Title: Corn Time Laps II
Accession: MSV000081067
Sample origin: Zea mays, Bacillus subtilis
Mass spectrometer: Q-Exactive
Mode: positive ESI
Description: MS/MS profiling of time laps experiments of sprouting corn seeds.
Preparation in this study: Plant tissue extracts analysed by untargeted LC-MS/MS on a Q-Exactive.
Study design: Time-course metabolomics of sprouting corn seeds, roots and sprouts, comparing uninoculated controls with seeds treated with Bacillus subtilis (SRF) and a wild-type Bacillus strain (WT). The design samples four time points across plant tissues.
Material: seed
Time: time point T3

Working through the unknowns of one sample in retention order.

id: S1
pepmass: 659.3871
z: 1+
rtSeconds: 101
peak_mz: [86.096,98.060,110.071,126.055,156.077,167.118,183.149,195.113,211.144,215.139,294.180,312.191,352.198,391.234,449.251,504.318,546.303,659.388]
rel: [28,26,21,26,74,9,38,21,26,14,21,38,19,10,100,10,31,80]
ann: ["C5H12N+","C5H8NO+","C5H8N3+","C6H8NO2+","C6H10N3O2+","C9H15N2O+","C10H19N2O+","C10H15N2O2+","C11H19N2O2+","C10H19N2O3+","C15H24N3O3+",null,"C16H26N5O4+",null,null,null,"C26H40N7O6+ (C6H11NO lost)","C32H51N8O7+ precursor"]
ID: Ion C32H51N8O7+, likely [M+H]+ of C32H50N8O7; structure open.
Ranked candidates for C32H50N8O7 [M+H]+: CC(C)CC(N)C(=O)N1CCCC1C(=O)N1CCCC1C(=O)N1CCCC1C(=O)NC(C(=O)NC(Cc1cnc[nH]1)C(=O)O)C(C)C (in silico) (0.08); CCC(C)C(N)C(=O)N1CCCC1C(=O)N1CCCC1C(=O)N1CCCC1C(=O)NC(C(=O)NC(Cc1cnc[nH]1)C(=O)O)C(C)C (in silico) (0.04); not listed (0.88)

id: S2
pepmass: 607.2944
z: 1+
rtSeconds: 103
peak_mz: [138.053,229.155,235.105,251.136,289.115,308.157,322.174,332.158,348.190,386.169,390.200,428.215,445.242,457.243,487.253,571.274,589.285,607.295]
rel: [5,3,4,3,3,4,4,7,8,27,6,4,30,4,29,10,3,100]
ann: ["C5H9NNaO2+",null,null,null,null,"C13H23N3NaO4+","C14H25N3NaO4+","C15H23N3NaO4+",null,"C18H25N3NaO5+",null,"C21H31N3NaO5+ (C6H13NO5 lost)","C21H34N4NaO5+ (C6H10O5 lost)",null,null,null,"C27H42N4NaO9+ (H2O lost)","C27H44N4NaO10+ precursor"]
ID: Tentative composition C27H44N4NaO10+.
Ranked candidates for C27H44N4O10 [M+Na]+: CC(C)CC(NCC(=O)C(O)C(O)C(O)CO)C(=O)N1CCCC1C(=O)N1CCCC1C(=O)N1CCCC1C(=O)O (in silico) (0.10); not listed (0.90)

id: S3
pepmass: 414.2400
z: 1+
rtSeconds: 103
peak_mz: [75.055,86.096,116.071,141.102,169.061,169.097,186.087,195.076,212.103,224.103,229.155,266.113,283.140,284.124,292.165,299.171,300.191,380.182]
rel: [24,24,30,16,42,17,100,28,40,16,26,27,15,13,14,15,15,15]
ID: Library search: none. No formula scored well. Low-mass fragments fit 116.071 C5H10NO2+, 86.096 C5H12N+, 75.055 C2H7N2O+. Often a marker: 86.096 (leucine or isoleucine immonium); isomers are possible.

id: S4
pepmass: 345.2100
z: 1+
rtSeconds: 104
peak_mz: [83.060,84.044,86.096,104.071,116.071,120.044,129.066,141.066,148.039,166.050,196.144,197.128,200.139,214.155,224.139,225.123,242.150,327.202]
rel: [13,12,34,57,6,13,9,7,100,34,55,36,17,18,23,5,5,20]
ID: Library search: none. No formula scored well. Low-mass fragments fit 116.071 C5H10NO2+, 104.071 C4H10NO2+, 86.096 C5H12N+, 84.044 C4H6NO+, 83.060 C4H7N2+. Often a marker: 86.096 (leucine or isoleucine immonium); isomers are possible.

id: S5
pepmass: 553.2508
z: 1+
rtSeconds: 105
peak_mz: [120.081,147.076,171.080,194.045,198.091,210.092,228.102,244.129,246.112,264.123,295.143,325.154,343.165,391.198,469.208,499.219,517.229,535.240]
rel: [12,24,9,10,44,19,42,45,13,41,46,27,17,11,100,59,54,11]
ann: ["C8H10N+","C5H11N2O3+","C12H11O+","C9H8NO4+","C13H12NO+","C14H12NO+","C14H14NO2+","C10H18N3O4+","C14H16NO3+","C14H18NO4+","C18H19N2O2+","C19H21N2O3+","C19H23N2O4+","C19H27N4O5+ (C6H10O5 lost)",null,"C25H31N4O7+ (3 H2O lost)","C25H33N4O8+ (2 H2O lost)","C25H35N4O9+ (H2O lost)"]
ID: Ion C25H37N4O10+, likely [M+H]+ of C25H36N4O10; structure open. Class: Carboxylic acids and derivatives.
Ranked candidates for C25H36N4O10 [M+H]+: NC(=O)CCC(NC(=O)C1CCCN1C(=O)C(Cc1ccccc1)NCC(=O)C(O)C(O)C(O)CO)C(=O)O (in silico) (0.15); not listed (0.85)

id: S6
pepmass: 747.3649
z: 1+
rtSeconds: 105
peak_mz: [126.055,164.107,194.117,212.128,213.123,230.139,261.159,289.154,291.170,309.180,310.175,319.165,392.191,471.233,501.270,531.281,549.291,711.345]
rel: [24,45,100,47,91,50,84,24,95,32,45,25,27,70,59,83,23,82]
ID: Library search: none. No formula scored well. Neutral losses: 2 H2O to 711.345.

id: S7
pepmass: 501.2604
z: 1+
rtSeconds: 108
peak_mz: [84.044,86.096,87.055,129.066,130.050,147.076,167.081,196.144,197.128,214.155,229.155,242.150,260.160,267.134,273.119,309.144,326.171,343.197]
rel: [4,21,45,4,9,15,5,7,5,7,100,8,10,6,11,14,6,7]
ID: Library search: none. No formula scored well. Low-mass fragments fit 130.050 C5H8NO3+, 87.055 C3H7N2O+, 86.096 C5H12N+. Often a marker: 86.096 (leucine or isoleucine immonium); isomers are possible.

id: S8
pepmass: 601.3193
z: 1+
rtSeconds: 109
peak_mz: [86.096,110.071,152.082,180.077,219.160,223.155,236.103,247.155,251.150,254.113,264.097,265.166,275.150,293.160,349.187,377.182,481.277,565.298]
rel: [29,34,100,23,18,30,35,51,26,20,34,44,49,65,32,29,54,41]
ann: ["C5H12N+","C5H8N3+","C7H10N3O+","C8H10N3O2+",null,null,"C11H14N3O3+",null,null,"C11H16N3O4+","C12H14N3O4+",null,null,null,null,null,null,"C26H41N6O8+ (2 H2O lost)"]
ID: Tentative composition C26H45N6O10+.

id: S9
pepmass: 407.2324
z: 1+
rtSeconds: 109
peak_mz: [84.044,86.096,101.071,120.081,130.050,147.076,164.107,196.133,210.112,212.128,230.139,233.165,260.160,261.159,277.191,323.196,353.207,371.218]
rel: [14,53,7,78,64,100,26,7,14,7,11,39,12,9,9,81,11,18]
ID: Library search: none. No formula scored well. Low-mass fragments fit 130.050 C5H8NO3+, 120.081 C8H10N+, 101.071 C4H9N2O+, 86.096 C5H12N+, 84.044 C4H6NO+. Often a marker: 120.081 (phenylalanine immonium), 86.096 (leucine or isoleucine immonium); isomers are possible.

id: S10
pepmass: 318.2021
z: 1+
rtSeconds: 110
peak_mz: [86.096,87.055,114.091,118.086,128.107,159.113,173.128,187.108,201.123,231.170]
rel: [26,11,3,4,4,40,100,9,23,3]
ann: ["C5H12N+","C3H7N2O+",null,null,"C7H14NO+ (C7H14N2O4 lost)","C7H15N2O2+ (C7H13NO3 lost)","C8H17N2O2+ (C6H11NO3 lost)","C8H15N2O3+ (C6H13NO2 lost)","C9H17N2O3+ (C5H11NO2 lost)",null]
ID: [M+H]+ of C14H27N3O5; a weak lead is Ser-Val-Leu, CC(C)CC(NC(=O)C(NC(=O)C(N)CO)C(C)C)C(=O)O or something close to it. Class: Carboxylic acids and derivatives.
Ranked candidates for C14H27N3O5 [M+H]+: Ser-Val-Ile, CCC(C)C(NC(=O)C(NC(=O)C(N)CO)C(C)C)C(=O)O (0.20); Ser-Val-Leu, CC(C)CC(NC(=O)C(NC(=O)C(N)CO)C(C)C)C(=O)O (0.15); Ser-Leu-Val, CC(C)CC(NC(=O)C(N)CO)C(=O)NC(C(=O)O)C(C)C (0.07); not listed (0.58)

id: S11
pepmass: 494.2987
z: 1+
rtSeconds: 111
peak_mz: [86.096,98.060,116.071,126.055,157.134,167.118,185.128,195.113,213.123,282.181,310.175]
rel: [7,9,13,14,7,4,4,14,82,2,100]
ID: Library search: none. No formula scored well. Low-mass fragments fit 116.071 C5H10NO2+, 86.096 C5H12N+.

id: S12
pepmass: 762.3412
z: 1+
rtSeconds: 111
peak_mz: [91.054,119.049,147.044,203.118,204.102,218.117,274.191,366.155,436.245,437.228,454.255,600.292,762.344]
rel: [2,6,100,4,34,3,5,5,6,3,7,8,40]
ann: [null,"C8H7O+","C9H7O2+","C12H15N2O+","C12H14NO2+",null,"C16H24N3O+","C18H24NO7+",null,null,"C22H36N3O7+","C31H42N3O9+ (C6H10O5 lost)","C37H52N3O14+ precursor"]
ID: Ion C37H52N3O14+, likely [M+H]+ of C37H51N3O14; structure open.
Ranked candidates for C37H51N3O14 [M+H]+: O=C(C=Cc1ccc(OC2OC(CO)C(O)C(O)C2O)cc1)NCCCCNCCCNC(=O)C=Cc1ccc(OC2OC(CO)C(O)C(O)C2O)cc1 (in silico) (0.13); not listed (0.87)

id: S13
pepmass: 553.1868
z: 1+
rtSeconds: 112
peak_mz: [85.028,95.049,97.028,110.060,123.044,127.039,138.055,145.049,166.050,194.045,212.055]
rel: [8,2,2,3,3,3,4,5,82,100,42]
ann: ["C4H5O2+",null,null,null,null,null,null,"C6H9O4+","C8H8NO3+","C9H8NO4+","C9H10NO5+"]
ID: [M+NH4]+ of C21H29NO15; a weak lead is DIBOA dihexose, COc1ccc2c(c1)OC(OC1OC(CO)C(O)C(OC3OC(CO)C(O)C(O)C3O)C1O)C(=O)N2O or something close to it.
Ranked candidates for C21H29NO15 [M+NH4]+: DIBOA dihexose, COc1ccc2c(c1)OC(OC1OC(CO)C(O)C(OC3OC(CO)C(O)C(O)C3O)C1O)C(=O)N2O (0.26); COc1ccc2c(c1)OC(OC1OC(CO)C(O)C(O)C1O)C(=O)N2OC1OC(CO)C(O)C(O)C1O (0.13); COc1ccc2c(c1)OC(OC1OC(COC3OC(CO)C(O)C(O)C3O)C(O)C(O)C1O)C(=O)N2O (in silico) (0.05); COc1ccc2c(c1)OC(OC1OC(CO)C(OC3OC(CO)C(O)C(O)C3O)C(O)C1O)C(=O)N2O (in silico) (0.03); DIMBOA + O-Hex-Hex, COc1ccc2c(c1)OC(OC1OC(CO)C(O)C(O)C1OC1OC(CO)C(O)C(O)C1O)C(=O)N2O (in silico) (0.03); not listed (0.50)

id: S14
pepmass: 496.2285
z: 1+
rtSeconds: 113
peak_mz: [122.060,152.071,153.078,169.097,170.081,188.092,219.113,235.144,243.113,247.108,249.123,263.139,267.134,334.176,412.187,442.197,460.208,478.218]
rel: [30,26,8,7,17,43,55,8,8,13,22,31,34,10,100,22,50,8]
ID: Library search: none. Tentative formulas, best first: C23H34N3O9+, score 0.24. Neutral losses: 2 H2O to 460.208, 3 H2O to 442.197.

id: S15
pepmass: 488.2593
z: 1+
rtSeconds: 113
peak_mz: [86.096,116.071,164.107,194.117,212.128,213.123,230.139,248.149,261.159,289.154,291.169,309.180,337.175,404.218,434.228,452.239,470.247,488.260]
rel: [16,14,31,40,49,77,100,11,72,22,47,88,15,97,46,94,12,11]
ann: ["C5H12N+","C5H10NO2+","C10H14NO+","C11H16NO2+","C11H18NO3+","C10H17N2O3+","C11H20NO4+","C11H22NO5+","C15H21N2O2+",null,"C16H23N2O3+ (C6H15NO6 lost)","C16H25N2O4+ (C6H13NO5 lost)","C17H25N2O5+ (C5H13NO4 lost)","C21H30N3O5+ (CH8O4 lost)","C22H32N3O6+ (3 H2O lost)","C22H34N3O7+ (2 H2O lost)","C22H36N3O8+ (H2O lost)","C22H38N3O9+ precursor"]
ID: Ion C22H38N3O9+, likely [M+H]+ of C22H37N3O9; structure open.
Ranked candidates for C22H37N3O9 [M+H]+: CC(C)CC(NCC(=O)C(O)C(O)C(O)CO)C(=O)N1CCCC1C(=O)N1CCCC1C(=O)O (in silico) (0.09); CCC(C)C(NCC(=O)C(O)C(O)C(O)CO)C(=O)N1CCCC1C(=O)N1CCCC1C(=O)O (in silico) (0.05); not listed (0.86)

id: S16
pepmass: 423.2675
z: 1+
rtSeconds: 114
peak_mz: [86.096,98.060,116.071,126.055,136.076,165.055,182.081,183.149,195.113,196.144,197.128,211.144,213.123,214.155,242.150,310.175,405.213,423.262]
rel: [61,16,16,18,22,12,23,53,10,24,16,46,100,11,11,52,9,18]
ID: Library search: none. Tentative formulas, best first: C23H39N2O3S+, score 0.16. Low-mass fragments fit 116.071 C5H10NO2+, 86.096 C5H12N+. Often a marker: 86.096 (leucine or isoleucine immonium); isomers are possible.

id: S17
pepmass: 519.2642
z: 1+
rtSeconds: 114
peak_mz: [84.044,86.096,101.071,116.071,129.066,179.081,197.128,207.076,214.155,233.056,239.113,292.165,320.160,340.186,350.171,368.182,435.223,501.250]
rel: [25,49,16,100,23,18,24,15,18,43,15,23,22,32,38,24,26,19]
ann: ["C4H6NO+","C5H12N+","C4H9N2O+","C5H10NO2+","C5H9N2O2+","C9H11N2O2+","C10H17N2O2+","C10H11N2O3+","C10H20N3O2+","C11H9N2O4+",null,"C15H22N3O3+","C18H24O5+•","C16H26N3O5+ (C6H13NO5 lost)","C19H26O6+•","C17H26N3O6+ (C5H13NO4 lost)",null,null]
ID: Ion C22H39N4O10+, likely [M+H]+ of C22H38N4O10; structure open. This scan alone may not settle the call.

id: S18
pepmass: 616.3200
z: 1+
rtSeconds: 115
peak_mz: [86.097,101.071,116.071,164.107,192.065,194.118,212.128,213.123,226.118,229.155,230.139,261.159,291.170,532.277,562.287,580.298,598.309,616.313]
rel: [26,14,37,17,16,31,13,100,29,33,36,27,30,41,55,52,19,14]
ann: ["C5H12N+","C4H9N2O+","C5H10NO2+","C10H14NO+","C10H10NO3+","C11H16NO2+","C11H18NO3+","C10H17N2O3+","C10H16N3O3+","C11H21N2O3+",null,"C15H21N2O2+","C16H23N2O3+",null,"C27H40N5O8+ (3 H2O lost)","C27H42N5O9+ (2 H2O lost)","C27H44N5O10+ (H2O lost)","C27H46N5O11+ precursor"]
ID: Tentative composition C27H46N5O11+.
Ranked candidates for C27H45N5O11 [M+H]+: CC(C)CC(NCC(=O)C(O)C(O)C(O)CO)C(=O)NC(CCC(N)=O)C(=O)N1CCCC1C(=O)N1CCCC1C(=O)O (in silico) (0.11); not listed (0.89)

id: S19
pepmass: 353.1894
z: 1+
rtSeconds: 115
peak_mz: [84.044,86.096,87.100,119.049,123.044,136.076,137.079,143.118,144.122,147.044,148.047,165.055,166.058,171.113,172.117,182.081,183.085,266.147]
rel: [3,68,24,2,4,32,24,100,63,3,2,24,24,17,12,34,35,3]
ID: Ion C17H26N3O5+, likely [M+H]+ of C17H25N3O5; structure open. What was isolated is the M+1 isotope of that ion.

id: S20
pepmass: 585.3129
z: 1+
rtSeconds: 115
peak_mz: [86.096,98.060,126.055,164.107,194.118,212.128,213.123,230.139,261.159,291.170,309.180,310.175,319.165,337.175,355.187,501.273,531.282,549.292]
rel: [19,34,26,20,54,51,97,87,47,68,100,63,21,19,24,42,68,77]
ann: ["C5H12N+","C5H8NO+","C6H8NO2+","C10H14NO+","C11H16NO2+","C11H18NO3+","C10H17N2O3+","C11H20NO4+","C15H21N2O2+","C16H23N2O3+","C16H25N2O4+","C15H24N3O4+","C17H23N2O4+","C17H25N2O5+","C17H27N2O6+","C26H37N4O6+ (CH8O4 lost)","C27H39N4O7+ (3 H2O lost)","C27H41N4O8+ (2 H2O lost)"]
ID: Ion C27H45N4O10+, likely [M+H]+ of C27H44N4O10; structure open.
Ranked candidates for C27H44N4O10 [M+H]+: CC(C)CC(NCC(=O)C(O)C(O)C(O)CO)C(=O)N1CCCC1C(=O)N1CCCC1C(=O)N1CCCC1C(=O)O (in silico) (0.11); CCC(C)C(NCC(=O)C(O)C(O)C(O)CO)C(=O)N1CCCC1C(=O)N1CCCC1C(=O)N1CCCC1C(=O)O (in silico) (0.03); not listed (0.86)

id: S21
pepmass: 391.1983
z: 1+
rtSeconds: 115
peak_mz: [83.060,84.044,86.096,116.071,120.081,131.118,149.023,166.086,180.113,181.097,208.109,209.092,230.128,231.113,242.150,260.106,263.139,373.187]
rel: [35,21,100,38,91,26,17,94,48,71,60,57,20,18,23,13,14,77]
ann: ["C4H7N2+","C4H6NO+","C5H12N+","C5H10NO2+","C8H10N+","C6H15N2O+","C8H5O3+","C9H12NO2+","C9H14N3O+","C9H13N2O2+","C10H14N3O2+ (C9H13NO3 lost)","C10H13N2O3+ (C9H14N2O2 lost)","C13H16N3O+ (C6H11NO4 lost)","C13H15N2O2+ (C6H12N2O3 lost)","C11H20N3O3+ (C8H7NO2 lost)",null,"C14H19N2O3+ (C5H8N2O2 lost)","C19H25N4O4+ (H2O lost)"]
ID: [M+H]+ of C19H26N4O5; a weak lead is Gln-Pro-Phe, NC(=O)CCC(N)C(=O)N1CCCC1C(=O)NC(Cc1ccccc1)C(=O)O or something close to it.
Ranked candidates for C19H26N4O5 [M+H]+: Gln-Phe-Pro, NC(=O)CCC(N)C(=O)NC(Cc1ccccc1)C(=O)N1CCCC1C(=O)O (0.11); Gln-Pro-Phe, NC(=O)CCC(N)C(=O)N1CCCC1C(=O)NC(Cc1ccccc1)C(=O)O (0.06); not listed (0.83)

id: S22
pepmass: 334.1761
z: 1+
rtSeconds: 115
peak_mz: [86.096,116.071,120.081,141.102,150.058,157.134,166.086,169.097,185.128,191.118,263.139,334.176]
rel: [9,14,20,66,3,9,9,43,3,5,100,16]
ann: ["C5H12N+","C5H10NO2+","C8H10N+","C7H13N2O+ (C10H11NO3 lost)",null,"C8H17N2O+ (C9H7NO3 lost)","C9H12NO2+ (C8H12N2O2 lost)","C8H13N2O2+ (C9H11NO2 lost)",null,"C11H15N2O+ (C6H9NO3 lost)","C14H19N2O3+ (C3H5NO lost)","C17H24N3O4+ precursor"]
ID: [M+H]+ of C17H23N3O4; probably Ala-Pro-Phe, CC(N)C(=O)N1CCCC1C(=O)NC(Cc1ccccc1)C(=O)O or a near isomer.
Ranked candidates for C17H23N3O4 [M+H]+: Ala-Pro-Phe, CC(N)C(=O)N1CCCC1C(=O)NC(Cc1ccccc1)C(=O)O (0.74); not listed (0.26)

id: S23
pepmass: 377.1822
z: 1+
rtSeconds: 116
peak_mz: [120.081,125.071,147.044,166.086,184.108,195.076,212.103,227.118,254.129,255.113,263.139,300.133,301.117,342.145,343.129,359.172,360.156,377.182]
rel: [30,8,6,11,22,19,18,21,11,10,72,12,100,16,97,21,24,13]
ann: ["C8H10N+","C6H9N2O+","C9H7O2+","C9H12NO2+","C8H14N3O2+ (C10H11NO3 lost)","C9H11N2O3+ (C9H14N2O2 lost)","C9H14N3O3+ (C9H11NO2 lost)","C14H15N2O+ (C4H10N2O4 lost)","C15H16N3O+ (C3H9NO4 lost)","C15H15N2O2+ (C3H10N2O3 lost)","C14H19N2O3+ (C4H6N2O2 lost)","C16H18N3O3+ (C2H7NO2 lost)","C16H17N2O4+ (C2H8N2O lost)","C18H20N3O4+ (H2O + NH3 lost)",null,"C18H23N4O4+ (H2O lost)","C18H22N3O5+ (NH3 lost)","C18H25N4O5+ precursor"]
ID: [M+H]+ of C18H24N4O5; a weak lead is Asn-Pro-Phe, NC(=O)CC(N)C(=O)N1CCCC1C(=O)NC(Cc1ccccc1)C(=O)O or something close to it.
Ranked candidates for C18H24N4O5 [M+H]+: Asn-Pro-Phe, NC(=O)CC(N)C(=O)N1CCCC1C(=O)NC(Cc1ccccc1)C(=O)O (0.60); not listed (0.40)

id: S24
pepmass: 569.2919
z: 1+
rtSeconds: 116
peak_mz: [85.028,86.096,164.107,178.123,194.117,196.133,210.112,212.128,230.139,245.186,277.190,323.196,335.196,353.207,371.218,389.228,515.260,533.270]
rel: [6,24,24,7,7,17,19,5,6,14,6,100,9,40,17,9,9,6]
ann: ["C4H5O2+","C5H12N+","C10H14NO+","C11H16NO+","C11H16NO2+","C11H18NO2+","C11H16NO3+","C11H18NO3+",null,null,null,null,null,null,null,null,null,null]
ID: Tentative composition C23H42N6NaO9+. Another ion of the same compound would help confirm this.

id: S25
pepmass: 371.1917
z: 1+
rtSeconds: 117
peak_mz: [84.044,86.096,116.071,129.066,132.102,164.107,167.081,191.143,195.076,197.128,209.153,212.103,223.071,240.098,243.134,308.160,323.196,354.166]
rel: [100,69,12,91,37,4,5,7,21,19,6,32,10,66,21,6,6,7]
ann: ["C4H6NO+","C5H12N+","C5H10NO2+","C5H9N2O2+","C6H14NO2+","C10H14NO+","C8H11N2O2+","C13H19O+ (C3H8N4O5 lost)","C9H11N2O3+ (C7H16N2O3 lost)","C10H17N2O2+ (C6H10N2O4 lost)","C13H21O2+ (C3H6N4O4 lost)","C9H14N3O3+ (C7H13NO3 lost)","C10H11N2O4+ (C6H16N2O2 lost)","C10H14N3O4+ (C6H13NO2 lost)","C11H19N2O4+ (C5H8N2O2 lost)","C15H22N3O4+ (CH5NO2 lost)",null,"C16H24N3O6+ (NH3 lost)"]
ID: Ion C16H27N4O6+, likely [M+H]+ of C16H26N4O6; structure open.
Ranked candidates for C16H26N4O6 [M+H]+: CC(C)CC(NC(=O)C(CCC(N)=O)NC(=O)C1CCC(=O)N1)C(=O)O (in silico) (0.09); CCC(C)C(NC(=O)C(CCC(N)=O)NC(=O)C1CCC(=O)N1)C(=O)O (in silico) (0.03); not listed (0.88)
